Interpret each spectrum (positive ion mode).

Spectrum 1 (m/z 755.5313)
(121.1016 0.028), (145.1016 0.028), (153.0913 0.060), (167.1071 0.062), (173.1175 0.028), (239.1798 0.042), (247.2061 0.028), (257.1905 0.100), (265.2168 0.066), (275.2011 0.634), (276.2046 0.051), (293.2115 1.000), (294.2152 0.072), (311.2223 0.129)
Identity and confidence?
Formula candidates: C41H76N2O8P+, score 0.09. Retention 12.6 min.

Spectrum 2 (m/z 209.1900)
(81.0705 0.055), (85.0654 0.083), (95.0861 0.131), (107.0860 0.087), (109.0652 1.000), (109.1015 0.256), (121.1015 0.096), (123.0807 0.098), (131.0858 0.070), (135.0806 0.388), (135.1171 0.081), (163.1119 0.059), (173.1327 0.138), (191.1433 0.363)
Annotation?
Peaks explained: 109.1015 C8H13+, 109.0652 C7H9O+, 95.0861 C7H11+. C14H25O+; most likely C14H24O as [M+H]+. No structure assigned. Estimated probability 0.87. Retention 12.8 min.

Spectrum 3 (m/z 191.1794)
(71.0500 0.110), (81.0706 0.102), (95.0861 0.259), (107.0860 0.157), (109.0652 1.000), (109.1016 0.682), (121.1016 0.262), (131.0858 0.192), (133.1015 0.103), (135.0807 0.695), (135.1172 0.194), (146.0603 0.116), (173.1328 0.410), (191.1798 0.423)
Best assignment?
Neutral losses: C4H8 to 135.1172. Main product ions: 121.1016 C9H13+, 109.1016 C8H13+. Tentative composition C14H23+. Retention 12.8 min.

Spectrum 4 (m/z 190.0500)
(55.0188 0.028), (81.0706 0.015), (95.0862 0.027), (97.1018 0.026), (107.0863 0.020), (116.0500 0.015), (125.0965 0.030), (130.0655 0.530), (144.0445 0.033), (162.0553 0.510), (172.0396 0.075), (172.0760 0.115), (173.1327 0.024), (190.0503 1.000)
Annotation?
Neutral losses: H2O to 172.0396, CO to 162.0553. Peaks explained: 172.0396 C10H6NO2+, 162.0553 C9H8NO2+, 144.0445 C9H6NO+, 55.0188 C3H3O+. Tentatively Kynurenic acid, O=C(O)c1cc(=O)c2ccccc2[nH]1 (C10H7NO3, [M+H]+). Estimated probability 0.60. Retention 12.6 min.
Structure candidates for C10H7NO3 [M+H]+, most likely first: 60% Kynurenic acid, O=C(O)c1cc(=O)c2ccccc2[nH]1; 6% 8-hydroxy-2-quinolinecarboxylic acid, O=C(O)c1ccc2cccc(O)c2n1; 34% not listed

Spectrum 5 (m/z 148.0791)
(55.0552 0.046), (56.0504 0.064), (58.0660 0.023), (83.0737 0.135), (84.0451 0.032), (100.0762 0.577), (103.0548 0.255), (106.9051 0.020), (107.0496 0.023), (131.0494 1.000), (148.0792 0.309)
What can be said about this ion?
Neutral losses: CH4S to 100.0762. Fragments: 100.0762 C5H10NO+, 56.0504 C3H6N+, 55.0552 C4H7+. C6H14NOS+; most likely C6H13NOS as [M+H]+. No structure assigned. Retention 12.7 min.

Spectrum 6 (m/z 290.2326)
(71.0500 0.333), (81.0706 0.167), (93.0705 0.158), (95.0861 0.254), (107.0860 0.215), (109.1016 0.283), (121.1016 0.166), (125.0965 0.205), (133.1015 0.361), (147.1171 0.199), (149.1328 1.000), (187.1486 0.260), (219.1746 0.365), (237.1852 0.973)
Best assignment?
Peaks explained: 237.1852 C15H25O2+, 149.1328 C11H17+. Tentative composition C15H32NO4+. Estimated probability 0.83. Retention 12.8 min.

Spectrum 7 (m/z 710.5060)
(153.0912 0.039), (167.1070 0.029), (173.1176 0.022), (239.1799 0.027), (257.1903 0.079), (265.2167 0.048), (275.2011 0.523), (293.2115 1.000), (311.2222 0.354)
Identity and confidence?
Tentative composition C36H72NO12+. This ion alone may not settle the call. Estimated probability 0.72. Retention 12.6 min.

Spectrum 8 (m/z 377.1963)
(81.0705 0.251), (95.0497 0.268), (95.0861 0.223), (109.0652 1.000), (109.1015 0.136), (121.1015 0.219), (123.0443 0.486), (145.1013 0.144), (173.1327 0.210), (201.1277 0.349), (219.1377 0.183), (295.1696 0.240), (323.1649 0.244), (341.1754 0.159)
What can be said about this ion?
Neutral losses: 2 H2O to 341.1754, 3 H2O to 323.1649. Fragments: 201.1277 C14H17O+, 123.0443 C7H7O2+, 109.0652 C7H9O+, 95.0497 C6H7O+. Tentatively CC1CC2=C(CC3C(C)(CCC4(O)C(C)(C)C5OC5C(=O)C34C)O2)C(=O)O1 or a related isomer (C21H28O6, [M+H]+). Estimated probability 0.51. Retention 12.8 min.
Structure candidates for C21H28O6 [M+H]+, most likely first: 22% CC1CC2=C(CC3C(C)(CCC4(O)C(C)(C)C5OC5C(=O)C34C)O2)C(=O)O1; 78% not listed

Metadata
Sample origin: Mus musculus
Instrument: Q-Exactive
Study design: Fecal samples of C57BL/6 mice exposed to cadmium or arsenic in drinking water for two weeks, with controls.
Run details: time: 2 weeks exposure; medium: drinking water; material: feces; method: nanoLC Q-Exactive positive DDA; strain: C57BL/6
Data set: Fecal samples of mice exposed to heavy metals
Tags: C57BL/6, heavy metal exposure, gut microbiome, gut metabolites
